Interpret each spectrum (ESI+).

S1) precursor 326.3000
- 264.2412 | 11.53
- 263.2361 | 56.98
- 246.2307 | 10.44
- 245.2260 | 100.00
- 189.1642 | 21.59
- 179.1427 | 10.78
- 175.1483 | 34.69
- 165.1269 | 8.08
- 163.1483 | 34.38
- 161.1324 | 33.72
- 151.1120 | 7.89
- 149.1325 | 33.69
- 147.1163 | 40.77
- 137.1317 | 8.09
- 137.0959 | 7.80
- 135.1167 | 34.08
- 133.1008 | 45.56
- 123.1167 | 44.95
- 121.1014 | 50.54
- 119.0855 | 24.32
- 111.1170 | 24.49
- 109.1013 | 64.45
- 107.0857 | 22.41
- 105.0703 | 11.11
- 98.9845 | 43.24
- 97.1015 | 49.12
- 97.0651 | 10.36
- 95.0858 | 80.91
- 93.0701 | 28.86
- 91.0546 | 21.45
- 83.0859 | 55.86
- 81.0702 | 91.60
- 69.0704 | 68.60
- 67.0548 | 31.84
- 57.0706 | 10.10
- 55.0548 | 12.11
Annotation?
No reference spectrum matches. Formula: undetermined. Fragments with one fitting formula: 123.1167 C9H15+, 121.1014 C9H13+, 119.0855 C9H11+, 111.1170 C8H15+, 109.1013 C8H13+, 107.0857 C8H11+, 105.0703 C8H9+, 97.1015 C7H13+, 97.0651 C6H9O+, 95.0858 C7H11+, 93.0701 C7H9+, 91.0546 C7H7+, 83.0859 C6H11+, 81.0702 C6H9+, 69.0704 C5H9+, 67.0548 C5H7+, 57.0706 C4H9+, 55.0548 C4H7+. Retention 12.8 min.

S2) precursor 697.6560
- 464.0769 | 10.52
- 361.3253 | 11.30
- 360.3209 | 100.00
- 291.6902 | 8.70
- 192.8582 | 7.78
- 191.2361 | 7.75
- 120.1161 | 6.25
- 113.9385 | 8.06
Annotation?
The ion is C44H86N2NaO2+. Another ion of the same compound would help confirm this. Retention 13.7 min.

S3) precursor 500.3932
- 455.8088 | 10.10
- 339.2882 | 100.00 <C21H39O3+>
- 212.0658 | 7.40
- 151.8528 | 6.09
- 95.1205 | 5.27
- 57.0706 | 10.90 <C4H9+>
What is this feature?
Tentative composition C28H54NO6+. Another ion of the same compound would help confirm this. (p = 0.53). Retention 12.4 min.

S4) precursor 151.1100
- 151.1114 | 23.02 <precursor>
- 135.1013 | 14.20
- 133.1010 | 5.56 <C10H13+>
- 123.1171 | 2.54
- 123.0803 | 25.02 <C8H11O+>
- 117.0913 | 7.58
- 110.0682 | 4.47
- 109.1014 | 4.02 <C8H13+>
- 109.0648 | 100.00 <C7H9O+>
- 107.0856 | 9.45 <C8H11+>
- 105.0701 | 2.89
- 95.0857 | 2.10
- 95.0493 | 5.54 <C6H7O+>
- 93.0702 | 12.57 <C7H9+>
- 89.0601 | 24.50
- 81.0703 | 5.40 <C6H9+>
- 73.0653 | 30.32 <C4H9O+>
- 59.0497 | 6.54 <C3H7O+>
Identity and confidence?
C10H15O+; most likely C10H14O as [M+H]+. No structure assigned. (p = 0.79). Retention 14.0 min.
Chance of each structure for C10H14O [M+H]+: 2-Methyl-5-(prop-1-en-2-yl)cyclohex-3-enone, C=C(C)C1C=CC(C)C(=O)C1: 43% | 1s-(-)-Verbenone, CC1=CC(=O)C2CC1C2(C)C: 9% | Carvone, C=C(C)C1CC=C(C)C(=O)C1: 4% | not listed: 44%

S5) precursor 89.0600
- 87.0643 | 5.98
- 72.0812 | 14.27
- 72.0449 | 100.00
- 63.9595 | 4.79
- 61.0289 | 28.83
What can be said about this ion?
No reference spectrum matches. Formula: undetermined. Losses from the precursor: C2H4 to 61.0289. Fragments with one fitting formula: 61.0289 C2H5O2+. Retention 14.2 min.

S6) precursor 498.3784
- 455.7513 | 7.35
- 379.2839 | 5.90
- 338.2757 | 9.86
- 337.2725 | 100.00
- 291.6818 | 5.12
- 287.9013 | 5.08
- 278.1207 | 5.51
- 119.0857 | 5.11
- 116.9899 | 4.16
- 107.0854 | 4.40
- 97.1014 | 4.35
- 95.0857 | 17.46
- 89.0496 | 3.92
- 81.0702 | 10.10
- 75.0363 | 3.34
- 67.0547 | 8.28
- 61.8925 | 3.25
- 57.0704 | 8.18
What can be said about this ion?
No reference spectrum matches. Ranked ion formulas (unconfirmed): C28H52NO6+ (61% of fragment height). Assuming C28H52NO6+: assigned ions: 379.2839 C23H39O4+, 337.2725 C21H37O3+, 119.0857 C9H11+, 107.0854 C8H11+, 97.1014 C7H13+, 95.0857 C7H11+, 81.0702 C6H9+, 67.0547 C5H7+, 57.0704 C4H9+. Retention 11.7 min.

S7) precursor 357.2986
- 357.2976 | 22.58 <precursor>
- 354.3365 | 10.88
- 354.2685 | 31.15
- 353.2638 | 74.66
- 347.2782 | 24.21
- 346.2748 | 98.73
- 339.2876 | 61.91
- 332.2873 | 10.55
- 331.2826 | 67.19
- 328.2652 | 47.41
- 325.2710 | 9.90
- 314.2766 | 27.12
- 313.2719 | 100.00
- 281.2465 | 33.59 <C18H33O2+>
- 279.1574 | 11.79
- 265.2526 | 32.81 <C18H33O+>
- 263.2373 | 24.65 <C18H31O+>
- 249.1838 | 10.02
- 247.2404 | 58.54
- 163.1474 | 21.75 <C12H19+>
- 161.0956 | 11.61 <C11H13O+>
- 149.1323 | 36.47 <C11H17+>
- 149.0235 | 24.38
- 135.1164 | 94.43 <C10H15+>
- 121.1010 | 93.75 <C9H13+>
- 109.1011 | 42.50 <C8H13+>
- 107.0858 | 32.25 <C8H11+>
- 97.1014 | 42.36 <C7H13+>
- 95.0857 | 77.49 <C7H11+>
- 93.0701 | 14.10 <C7H9+>
- 83.0859 | 52.15 <C6H11+>
- 81.0702 | 85.30 <C6H9+>
- 79.0547 | 12.73 <C6H7+>
- 69.0704 | 58.64 <C5H9+>
- 67.0547 | 44.87 <C5H7+>
- 55.0548 | 11.32 <C4H7+>
What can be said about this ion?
The ion is C21H41O4+. Likely class: Glycerolipids. (p = 1.00). Retention 11.7 min.

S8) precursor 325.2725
- 314.1011 | 5.55
- 279.2315 | 30.81 <C18H31O2+>
- 261.2214 | 11.79 <C18H29O+>
- 251.2364 | 21.58 <C17H31O+>
- 243.2121 | 7.67
- 233.2242 | 5.10
- 183.1378 | 100.00 <C11H19O2+>
- 175.0081 | 5.70
- 169.1586 | 21.06 <C11H21O+>
- 163.1483 | 6.74 <C12H19+>
- 149.1320 | 7.40 <C11H17+>
- 148.8176 | 6.17
- 147.1164 | 7.84 <C11H15+>
- 141.1272 | 8.69 <C9H17O+>
- 139.1117 | 9.44 <C9H15O+>
- 135.1167 | 32.23 <C10H15+>
- 133.1013 | 6.42 <C10H13+>
- 125.0955 | 5.40 <C8H13O+>
- 123.1169 | 27.66 <C9H15+>
- 121.1012 | 25.59 <C9H13+>
- 119.0846 | 5.11 <C9H11+>
- 113.9398 | 4.22
- 109.1013 | 34.91 <C8H13+>
- 107.0857 | 22.18 <C8H11+>
- 102.9158 | 4.18
- 97.1015 | 9.66 <C7H13+>
- 95.0857 | 60.50 <C7H11+>
- 93.0699 | 16.60 <C7H9+>
- 91.0542 | 4.68 <C7H7+>
- 83.0858 | 8.70 <C6H11+>
- 81.0703 | 83.54 <C6H9+>
- 79.0546 | 11.61 <C6H7+>
- 71.0859 | 38.40 <C5H11+>
- 69.0703 | 20.08 <C5H9+>
- 67.0548 | 46.09 <C5H7+>
- 57.0704 | 22.72 <C4H9+>
Identity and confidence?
C20H37O3+; most likely C20H36O3 as [M+H]+. No structure assigned. (p = 0.84). Retention 11.4 min.

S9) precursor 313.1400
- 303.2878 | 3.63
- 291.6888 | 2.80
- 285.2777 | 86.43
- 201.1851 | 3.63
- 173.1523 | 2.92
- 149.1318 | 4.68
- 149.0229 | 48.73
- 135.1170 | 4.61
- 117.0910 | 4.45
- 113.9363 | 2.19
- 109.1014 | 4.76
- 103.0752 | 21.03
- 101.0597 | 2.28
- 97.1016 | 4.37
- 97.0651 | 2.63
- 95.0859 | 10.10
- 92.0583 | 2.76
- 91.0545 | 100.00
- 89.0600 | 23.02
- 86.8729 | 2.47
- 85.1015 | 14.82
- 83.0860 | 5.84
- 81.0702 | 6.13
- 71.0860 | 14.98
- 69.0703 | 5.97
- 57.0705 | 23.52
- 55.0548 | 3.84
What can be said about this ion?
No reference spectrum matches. Formula: undetermined. Fragments with one fitting formula: 95.0859 C7H11+, 91.0545 C7H7+, 89.0600 C4H9O2+, 85.1015 C6H13+, 83.0860 C6H11+, 81.0702 C6H9+, 71.0860 C5H11+, 69.0703 C5H9+, 57.0705 C4H9+. Retention 12.3 min.

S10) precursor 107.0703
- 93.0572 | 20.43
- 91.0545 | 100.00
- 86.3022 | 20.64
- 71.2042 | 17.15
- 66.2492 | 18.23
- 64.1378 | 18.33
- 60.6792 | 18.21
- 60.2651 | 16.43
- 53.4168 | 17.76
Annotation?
The ion is C4H11O3+. A better scan would help confirm this. Some main peaks are unassigned, so the spectrum may be mixed. Retention 13.9 min.

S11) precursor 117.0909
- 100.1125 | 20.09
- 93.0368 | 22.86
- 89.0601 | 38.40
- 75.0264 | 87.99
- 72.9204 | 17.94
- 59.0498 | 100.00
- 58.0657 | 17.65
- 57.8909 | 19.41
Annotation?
The ion is C6H13O2+. A better scan would help confirm this. Some main peaks are unassigned, so the spectrum may be mixed. Retention 11.4 min.

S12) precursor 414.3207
- 379.2846 | 30.88 <C23H39O4+>
- 337.2724 | 26.88 <C21H37O3+>
- 315.8102 | 4.23
- 291.6848 | 4.48
- 263.2380 | 8.28 <C18H31O+>
- 245.2266 | 6.14
- 177.0921 | 4.54
- 175.1475 | 4.77 <C13H19+>
- 161.1330 | 5.17 <C12H17+>
- 157.0660 | 5.56
- 149.1325 | 6.26 <C11H17+>
- 148.1658 | 3.48
- 147.1171 | 6.25 <C11H15+>
- 137.0599 | 5.93 <C8H9O2+>
- 123.1173 | 6.37 <C9H15+>
- 121.1013 | 16.05 <C9H13+>
- 119.0858 | 19.32 <C9H11+>
- 117.0546 | 100.00 <C5H9O3+>
- 113.9351 | 3.46
- 109.1012 | 18.51 <C8H13+>
- 107.0859 | 6.88 <C8H11+>
- 101.0404 | 7.70
- 95.0858 | 34.86 <C7H11+>
- 93.0703 | 6.69 <C7H9+>
- 83.0859 | 3.60
- 81.0703 | 41.24 <C6H9+>
- 69.0704 | 6.68 <C5H9+>
- 67.0547 | 19.18 <C5H7+>
- 61.0288 | 3.88
- 57.0341 | 9.31 <C3H5O+>
Identity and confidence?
Tentative composition C23H44NO5+. Retention 11.3 min.

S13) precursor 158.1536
- 158.1536 | 100.00 <precursor>
- 113.9390 | 5.33
- 102.0916 | 23.41 <C5H12NO+>
- 86.0645 | 4.00
- 85.0909 | 3.97
- 75.0264 | 3.77
- 72.9195 | 4.17
Annotation?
C9H20NO+; most likely C9H19NO as [M+H]+. No structure assigned. (p = 0.87). Retention 11.7 min.

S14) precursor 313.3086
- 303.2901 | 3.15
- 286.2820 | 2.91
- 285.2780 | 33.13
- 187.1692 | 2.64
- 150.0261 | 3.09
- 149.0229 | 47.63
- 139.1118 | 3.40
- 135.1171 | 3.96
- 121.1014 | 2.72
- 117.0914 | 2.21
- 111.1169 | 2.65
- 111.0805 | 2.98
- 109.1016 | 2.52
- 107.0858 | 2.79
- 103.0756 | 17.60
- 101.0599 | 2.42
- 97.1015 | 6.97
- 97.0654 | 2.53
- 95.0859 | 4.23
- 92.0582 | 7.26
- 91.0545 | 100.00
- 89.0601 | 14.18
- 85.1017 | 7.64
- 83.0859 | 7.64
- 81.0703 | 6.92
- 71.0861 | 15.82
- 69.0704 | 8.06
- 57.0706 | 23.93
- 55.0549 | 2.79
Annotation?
C20H41O2+; most likely C20H40O2 as [M+H]+. No structure assigned. Retention 12.4 min.

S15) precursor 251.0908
- 251.0907 | 100.00 <precursor>
- 233.0797 | 52.83 <C13H13O4+>
- 149.0229 | 78.61 <C8H5O3+>
- 120.0572 | 6.74
- 59.0497 | 32.96 <C3H7O+>
Identity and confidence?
C13H15O5+; most likely C13H14O5 as [M+H]+. No structure assigned. (p = 0.86). Retention 13.8 min.
Chance of each structure for C13H14O5 [M+H]+: Citrinin, CC1=C2C(=COC(C)C2C)C(=O)C(C(=O)O)=C1O: 34% | O=C(O)CCC(=O)c1ccc2c(c1)OCCCO2: 6% | not listed: 60%

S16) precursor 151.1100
- 151.1112 | 26.05 <precursor>
- 135.1013 | 29.59
- 133.1007 | 4.79 <C10H13+>
- 123.0802 | 24.82 <C8H11O+>
- 117.0909 | 6.99
- 110.0688 | 3.18
- 109.1009 | 4.28 <C8H13+>
- 109.0649 | 100.00 <C7H9O+>
- 107.0853 | 3.53
- 93.0702 | 13.82 <C7H9+>
- 89.0601 | 53.81
- 81.0703 | 6.24 <C6H9+>
- 73.0653 | 77.93 <C4H9O+>
- 67.0546 | 4.17 <C5H7+>
- 59.0497 | 18.37 <C3H7O+>
What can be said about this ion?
C10H15O+; most likely C10H14O as [M+H]+. No structure assigned. (p = 0.78). Retention 11.4 min.
Chance of each structure for C10H14O [M+H]+: 2-Methyl-5-(prop-1-en-2-yl)cyclohex-3-enone, C=C(C)C1C=CC(C)C(=O)C1: 42% | 1s-(-)-Verbenone, CC1=CC(=O)C2CC1C2(C)C: 9% | Carvone, C=C(C)C1CC=C(C)C(=O)C1: 4% | not listed: 45%

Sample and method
Organisms in the study include: Bacteria, Fungi
Instrument: Q Exactive Plus
Study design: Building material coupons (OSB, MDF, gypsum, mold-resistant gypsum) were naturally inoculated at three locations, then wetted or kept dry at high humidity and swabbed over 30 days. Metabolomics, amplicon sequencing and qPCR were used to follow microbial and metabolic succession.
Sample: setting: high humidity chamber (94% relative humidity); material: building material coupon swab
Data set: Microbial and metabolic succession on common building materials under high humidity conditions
